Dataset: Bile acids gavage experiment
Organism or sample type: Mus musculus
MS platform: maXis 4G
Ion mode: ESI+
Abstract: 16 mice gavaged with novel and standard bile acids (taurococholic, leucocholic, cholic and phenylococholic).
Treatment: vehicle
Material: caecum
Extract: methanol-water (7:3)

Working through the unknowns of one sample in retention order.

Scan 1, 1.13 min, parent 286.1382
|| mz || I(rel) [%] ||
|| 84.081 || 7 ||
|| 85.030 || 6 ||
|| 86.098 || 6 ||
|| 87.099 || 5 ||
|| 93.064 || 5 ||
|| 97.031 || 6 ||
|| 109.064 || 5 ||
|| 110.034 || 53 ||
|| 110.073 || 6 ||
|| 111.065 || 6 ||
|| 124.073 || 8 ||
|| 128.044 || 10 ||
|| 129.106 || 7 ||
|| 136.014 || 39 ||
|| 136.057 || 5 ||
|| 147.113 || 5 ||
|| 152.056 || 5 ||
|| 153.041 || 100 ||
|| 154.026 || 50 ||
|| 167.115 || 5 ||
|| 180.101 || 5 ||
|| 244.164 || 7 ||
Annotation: Low-mass fragments fit 147.113 C6H15N2O2+, 84.081 C5H10N+.

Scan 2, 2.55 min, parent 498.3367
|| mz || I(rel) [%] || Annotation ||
|| 86.097 || 9 || C5H12N+ ||
|| 110.072 || 13 || C5H8N3+ ||
|| 120.079 || 12 ||  ||
|| 130.088 || 8 ||  ||
|| 140.081 || 31 ||  ||
|| 147.112 || 11 ||  ||
|| 157.107 || 9 ||  ||
|| 158.095 || 17 ||  ||
|| 173.128 || 8 ||  ||
|| 175.120 || 69 || C6H15N4O2+ ||
|| 199.181 || 33 || C11H23N2O+ ||
|| 203.101 || 8 ||  ||
|| 204.136 || 9 || C8H18N3O3+ ||
|| 210.123 || 12 ||  ||
|| 212.138 || 10 || C8H16N6O+• ||
|| 227.176 || 9 || C12H23N2O2+ ||
|| 230.143 || 15 ||  ||
|| 244.130 || 9 || C10H18N3O4+ ||
|| 254.154 || 9 || C17H20NO+ ||
|| 255.144 || 82 || C9H17N7O2+• ||
|| 272.172 || 71 || C11H22N5O3+ ||
|| 498.340 || 100 || precursor ||
Annotation: C23H44N7O5+; most likely C23H43N7O5 as [M+H]+. No structure assigned. Likely class: Polypeptides.
Candidates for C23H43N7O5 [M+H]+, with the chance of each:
CCC(C)C(N)C(=O)NC(C(=O)N1CCCC1C(=O)NC(CCCNC(=N)N)C(=O)O)C(C)CC (in silico) 0.05
CCC(C)C(NC(=O)C(N)CC(C)C)C(=O)N1CCCC1C(=O)NC(CCCNC(=N)N)C(=O)O (in silico) 0.03
CCC(C)C(N)C(=O)NC(CC(C)C)C(=O)N1CCCC1C(=O)NC(CCCNC(=N)N)C(=O)O (in silico) 0.03
something else 0.89

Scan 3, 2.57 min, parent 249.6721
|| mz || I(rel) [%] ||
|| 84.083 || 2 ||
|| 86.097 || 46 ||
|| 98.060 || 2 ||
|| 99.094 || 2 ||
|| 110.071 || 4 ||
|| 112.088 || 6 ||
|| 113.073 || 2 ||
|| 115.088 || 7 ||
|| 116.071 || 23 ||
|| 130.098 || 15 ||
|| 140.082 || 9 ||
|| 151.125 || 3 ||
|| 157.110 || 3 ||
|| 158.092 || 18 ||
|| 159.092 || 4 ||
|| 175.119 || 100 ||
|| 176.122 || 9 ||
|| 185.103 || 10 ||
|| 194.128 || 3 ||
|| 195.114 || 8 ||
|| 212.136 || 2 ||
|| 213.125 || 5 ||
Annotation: Unknown.

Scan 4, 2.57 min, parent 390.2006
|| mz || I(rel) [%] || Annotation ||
|| 84.083 || 17 ||  ||
|| 86.098 || 23 || C5H12N+ ||
|| 102.056 || 17 || C4H8NO2+ ||
|| 110.072 || 78 || C5H8N3+ ||
|| 129.102 || 48 || C6H13N2O+ ||
|| 130.087 || 51 || C6H12NO2+ ||
|| 143.118 || 39 || C7H15N2O+ ||
|| 147.076 || 18 || C5H11N2O3+ ||
|| 147.113 || 40 || C6H15N2O2+ ||
|| 183.113 || 23 || C9H15N2O2+ ||
|| 210.121 || 16 ||  ||
|| 212.128 || 20 || C11H18NO3+ (loss of C9H10N2O2) ||
|| 213.086 || 18 || C9H13N2O4+ (loss of C11H15NO) ||
|| 229.153 || 19 ||  ||
|| 230.137 || 100 ||  ||
|| 234.142 || 38 || C18H18+• ||
|| 248.155 || 22 ||  ||
|| 307.165 || 48 || C16H23N2O4+ (loss of C4H5NO) ||
|| 320.169 || 31 ||  ||
|| 321.175 || 58 ||  ||
|| 348.166 || 53 ||  ||
|| 355.187 || 45 ||  ||
Annotation: Best ion formula, uncertain: C20H28N3O5+. This ion alone may not settle the call.

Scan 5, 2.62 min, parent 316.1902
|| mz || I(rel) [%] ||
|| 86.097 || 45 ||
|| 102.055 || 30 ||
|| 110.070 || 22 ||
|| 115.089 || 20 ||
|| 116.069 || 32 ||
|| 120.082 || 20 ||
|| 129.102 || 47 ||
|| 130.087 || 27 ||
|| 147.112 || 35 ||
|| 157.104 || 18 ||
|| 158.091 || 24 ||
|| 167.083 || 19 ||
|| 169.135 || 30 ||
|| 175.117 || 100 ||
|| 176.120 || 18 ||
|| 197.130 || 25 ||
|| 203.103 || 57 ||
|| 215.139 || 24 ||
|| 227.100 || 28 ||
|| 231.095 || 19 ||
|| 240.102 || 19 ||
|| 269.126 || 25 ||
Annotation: Low-mass fragments fit 169.135 C9H17N2O+, 130.087 C6H12NO2+, 102.055 C4H8NO2+, 86.097 C5H12N+. Possible markers: 86.097 (leucine or isoleucine immonium).

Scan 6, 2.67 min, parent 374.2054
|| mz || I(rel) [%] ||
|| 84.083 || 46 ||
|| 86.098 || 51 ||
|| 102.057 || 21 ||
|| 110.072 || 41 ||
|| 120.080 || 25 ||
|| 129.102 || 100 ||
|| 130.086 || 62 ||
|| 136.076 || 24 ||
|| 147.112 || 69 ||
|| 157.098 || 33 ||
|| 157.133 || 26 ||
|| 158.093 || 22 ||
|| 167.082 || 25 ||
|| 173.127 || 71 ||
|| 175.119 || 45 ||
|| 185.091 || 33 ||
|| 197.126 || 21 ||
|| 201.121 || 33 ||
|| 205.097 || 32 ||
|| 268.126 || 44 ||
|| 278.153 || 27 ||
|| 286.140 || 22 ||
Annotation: Low-mass fragments fit 157.098 C7H13N2O2+.

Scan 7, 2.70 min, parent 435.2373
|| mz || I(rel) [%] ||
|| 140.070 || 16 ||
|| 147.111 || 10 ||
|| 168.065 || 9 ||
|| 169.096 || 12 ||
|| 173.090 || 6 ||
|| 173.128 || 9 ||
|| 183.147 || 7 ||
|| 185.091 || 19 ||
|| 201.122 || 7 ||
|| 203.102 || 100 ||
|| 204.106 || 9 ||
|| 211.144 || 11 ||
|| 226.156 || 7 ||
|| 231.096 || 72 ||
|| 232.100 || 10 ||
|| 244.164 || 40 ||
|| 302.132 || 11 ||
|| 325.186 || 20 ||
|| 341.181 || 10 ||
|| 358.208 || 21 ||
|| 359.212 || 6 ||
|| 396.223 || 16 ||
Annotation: Reads as magnesium adduct ion (MgC15H38N3O8Na+).

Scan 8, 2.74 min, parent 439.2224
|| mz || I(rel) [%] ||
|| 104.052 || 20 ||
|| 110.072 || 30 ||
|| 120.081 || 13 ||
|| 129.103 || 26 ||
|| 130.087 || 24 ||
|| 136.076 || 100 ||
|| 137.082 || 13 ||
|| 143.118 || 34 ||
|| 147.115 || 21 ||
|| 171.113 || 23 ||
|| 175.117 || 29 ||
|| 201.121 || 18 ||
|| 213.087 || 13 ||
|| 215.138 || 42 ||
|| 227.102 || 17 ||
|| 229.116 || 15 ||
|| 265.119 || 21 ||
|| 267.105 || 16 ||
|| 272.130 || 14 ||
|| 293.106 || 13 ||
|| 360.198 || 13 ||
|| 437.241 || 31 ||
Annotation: Low-mass fragments fit 136.076 C8H10NO+, 130.087 C6H12NO2+, 120.081 C8H10N+. Possible markers: 136.076 (tyrosine immonium).
